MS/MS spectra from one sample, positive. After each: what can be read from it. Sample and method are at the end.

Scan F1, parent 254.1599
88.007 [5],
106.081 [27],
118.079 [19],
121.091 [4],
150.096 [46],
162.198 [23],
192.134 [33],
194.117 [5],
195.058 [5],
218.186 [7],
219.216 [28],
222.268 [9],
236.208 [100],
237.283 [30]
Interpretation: Best ion formula, uncertain: C10H24NO6+. A better scan would help confirm this. Some main peaks are unassigned, so the spectrum may be mixed. Retention 3.5 min.

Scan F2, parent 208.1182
96.080 [1],
98.096 [5] = C6H12N+,
100.076 [1] = C5H10NO+,
104.070 [2] = C4H10NO2+,
118.086 [1],
126.091 [14] = C7H12NO+,
130.087 [1],
132.102 [2] = C6H14NO2+,
146.118 [12] = C7H16NO2+,
148.097 [32] = C6H14NO3+,
149.061 [1],
150.113 [6] = C6H16NO3+,
190.108 [17] = C8H16NO4+,
208.118 [100] = C8H18NO5+ precursor
Interpretation: Best ion formula, uncertain: C8H18NO5+. Estimated probability 0.70. Retention 3.5 min.

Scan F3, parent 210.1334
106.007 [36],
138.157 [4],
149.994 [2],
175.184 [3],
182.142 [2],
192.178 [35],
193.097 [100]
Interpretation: Composition C8H20NO5+; not identified further. A better scan would help confirm this. Some main peaks are unassigned, so the spectrum may be mixed. Retention 4.5 min.

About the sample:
Species: Homo sapiens
MS platform: LTQ Orbitrap Velos
Material: Calu-3 2B4 cells
Time: 24 hours
Method: lipidomics, positive mode
Treatment: MERS-CoV delta35 mutant infection
Study: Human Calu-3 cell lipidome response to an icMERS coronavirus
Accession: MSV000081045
